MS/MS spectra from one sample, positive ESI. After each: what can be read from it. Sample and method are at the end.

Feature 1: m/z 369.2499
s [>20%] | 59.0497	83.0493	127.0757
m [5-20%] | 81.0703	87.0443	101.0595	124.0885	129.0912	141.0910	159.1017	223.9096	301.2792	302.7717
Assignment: Tentative composition C17H37O8+. Confidence 0.58. Observed at 0.1 min.
Possible structures for C17H36O8 [M+H]+ (probability): OCCCOCC(COCCCO)(COCCCO)COCCCO (0.13); pentaerythritol propoxylate (5/4 PO/OH), CC(O)COCC(COCC(C)O)(COCC(C)O)COCC(C)O (0.13); something else (0.74)
Peak assignments: 59.0497: C3H7O+; 81.0703: C6H9+; 83.0493: C5H7O+; 87.0443: C4H7O2+; 101.0595: C5H9O2+; 127.0757: C7H11O2+; 129.0912: C7H13O2+; 141.0910: C8H13O2+; 159.1017: C8H15O3+

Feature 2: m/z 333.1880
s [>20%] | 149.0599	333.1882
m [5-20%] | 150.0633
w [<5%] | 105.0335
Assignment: Likely formula C14H30O7 ([M+Na]+, ion C14H30NaO7+). This ion alone may not settle the call. Confidence 0.80. Observed at 0.2 min.
Peak assignments: 105.0335: C7H5O+; 149.0599: C9H9O2+; 333.1882: precursor

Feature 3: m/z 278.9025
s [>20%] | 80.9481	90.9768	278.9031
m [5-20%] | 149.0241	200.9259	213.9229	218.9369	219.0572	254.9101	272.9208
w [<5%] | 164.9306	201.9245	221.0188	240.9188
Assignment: Likely inorganic or metal-containing ion. Confidence 0.80. Observed at 0.2 min.

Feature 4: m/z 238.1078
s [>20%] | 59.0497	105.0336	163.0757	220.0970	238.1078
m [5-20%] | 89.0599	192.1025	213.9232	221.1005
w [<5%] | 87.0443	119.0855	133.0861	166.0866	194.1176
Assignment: Likely formula C12H15NO4 ([M+H]+, ion C12H16NO4+). Confidence 0.83. Observed at 0.3 min.
Peak assignments: 59.0497: C3H7O+; 87.0443: C4H7O2+; 89.0599: C4H9O2+; 105.0336: C7H5O+; 119.0855: C9H11+; 133.0861: C6H13O3+; 163.0757: C10H11O2+; 166.0866: C9H12NO2+; 192.1025: C11H14NO2+; 194.1176: C11H16NO2+; 220.0970: C12H14NO3+; 238.1078: precursor

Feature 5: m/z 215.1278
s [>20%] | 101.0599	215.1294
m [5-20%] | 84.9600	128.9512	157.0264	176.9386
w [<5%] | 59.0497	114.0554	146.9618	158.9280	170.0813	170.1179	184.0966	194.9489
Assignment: Tentative composition C11H19O4+. A better scan would help confirm this. Observed at 0.4 min.

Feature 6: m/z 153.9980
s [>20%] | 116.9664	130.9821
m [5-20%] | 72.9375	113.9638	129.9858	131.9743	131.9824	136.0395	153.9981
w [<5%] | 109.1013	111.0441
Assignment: Likely inorganic or metal-containing ion. Confidence 0.80. Observed at 0.4 min.

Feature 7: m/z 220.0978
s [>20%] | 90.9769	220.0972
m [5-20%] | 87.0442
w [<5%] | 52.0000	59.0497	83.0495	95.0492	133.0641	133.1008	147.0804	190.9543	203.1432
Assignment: Tentative composition C12H14NO3+. A better scan would help confirm this. Observed at 0.4 min.

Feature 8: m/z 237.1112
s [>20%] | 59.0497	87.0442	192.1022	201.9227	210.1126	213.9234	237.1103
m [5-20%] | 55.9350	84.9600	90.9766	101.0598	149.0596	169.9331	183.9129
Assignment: Small ions: 87.0442 C4H7O2+, 59.0497 C3H7O+. Observed at 0.4 min.

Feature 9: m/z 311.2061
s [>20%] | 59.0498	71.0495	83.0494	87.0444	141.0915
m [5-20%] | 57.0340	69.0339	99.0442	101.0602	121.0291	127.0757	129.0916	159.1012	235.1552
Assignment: Tentative composition C14H31O7+. Confidence 0.64. Observed at 0.5 min.
Possible structures for C14H30O7 [M+H]+ (probability): CC(O)COCC(CO)(COCC(C)O)COCC(C)O (0.15); something else (0.85)
Peak assignments: 57.0340: C3H5O+; 59.0498: C3H7O+; 69.0339: C4H5O+; 71.0495: C4H7O+; 83.0494: C5H7O+; 87.0444: C4H7O2+; 99.0442: C5H7O2+; 101.0602: C5H9O2+; 121.0291: C7H5O2+; 127.0757: C7H11O2+; 129.0916: C7H13O2+; 141.0915: C8H13O2+; 159.1012: C8H15O3+; 235.1552: C11H23O5+

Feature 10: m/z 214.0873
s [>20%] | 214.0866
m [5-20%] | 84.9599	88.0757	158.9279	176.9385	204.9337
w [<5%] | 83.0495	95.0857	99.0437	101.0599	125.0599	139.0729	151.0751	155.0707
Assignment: Small ions: 88.0757 C4H10NO+. Observed at 0.5 min.

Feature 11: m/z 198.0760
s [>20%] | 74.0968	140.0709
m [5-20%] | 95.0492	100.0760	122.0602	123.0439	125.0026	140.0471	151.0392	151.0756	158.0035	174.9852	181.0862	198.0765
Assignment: Likely formula C9H11NO4 ([M+H]+, ion C9H12NO4+). Confidence 0.80. Observed at 0.8 min.
Peak assignments: 95.0492: C6H7O+; 100.0760: C5H10NO+; 122.0602: C7H8NO+; 123.0439: C7H7O2+; 140.0709: C7H10NO2+; 151.0392: C8H7O3+; 198.0765: precursor

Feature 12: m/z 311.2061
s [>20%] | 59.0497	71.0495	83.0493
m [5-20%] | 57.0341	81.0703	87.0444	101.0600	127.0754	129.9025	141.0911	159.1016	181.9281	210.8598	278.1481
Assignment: Tentative composition C14H31O7+. Confidence 0.64. Observed at 1.0 min.
Possible structures for C14H30O7 [M+H]+ (probability): CC(O)COCC(CO)(COCC(C)O)COCC(C)O (0.15); something else (0.85)
Peak assignments: 57.0341: C3H5O+; 59.0497: C3H7O+; 71.0495: C4H7O+; 81.0703: C6H9+; 83.0493: C5H7O+; 87.0444: C4H7O2+; 101.0600: C5H9O2+; 127.0754: C7H11O2+; 141.0911: C8H13O2+; 159.1016: C8H15O3+

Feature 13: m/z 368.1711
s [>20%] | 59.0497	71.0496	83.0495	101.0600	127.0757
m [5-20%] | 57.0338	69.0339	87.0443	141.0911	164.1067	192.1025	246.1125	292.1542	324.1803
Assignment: Precursor loses CO2 to 324.1803. Small ions: 87.0443 C4H7O2+, 59.0497 C3H7O+, 57.0338 C3H5O+. Candidate ion formulas, none certain: C18H26NO7+ (score 0.31, explains 93%). Observed at 1.4 min.

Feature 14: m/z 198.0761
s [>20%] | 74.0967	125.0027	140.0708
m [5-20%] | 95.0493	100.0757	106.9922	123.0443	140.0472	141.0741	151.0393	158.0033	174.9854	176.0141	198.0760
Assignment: Likely formula C9H11NO4 ([M+H]+, ion C9H12NO4+). Confidence 0.80. Observed at 1.4 min.
Peak assignments: 95.0493: C6H7O+; 100.0757: C5H10NO+; 123.0443: C7H7O2+; 140.0708: C7H10NO2+; 151.0393: C8H7O3+; 198.0760: precursor

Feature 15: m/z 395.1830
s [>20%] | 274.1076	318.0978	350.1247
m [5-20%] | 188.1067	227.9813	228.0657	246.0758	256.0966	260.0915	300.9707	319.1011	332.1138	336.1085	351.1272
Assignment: Precursor loses C2H7N to 350.1247, C3H9N to 336.1085. Observed at 1.5 min.

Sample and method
Species: Homo sapiens
MS platform: Q Exactive
Method: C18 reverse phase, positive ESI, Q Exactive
Run type: standard
Extract: ethanol-water (9:1)
Keywords: SEED, untargeted metabolomics, fecal
MassIVE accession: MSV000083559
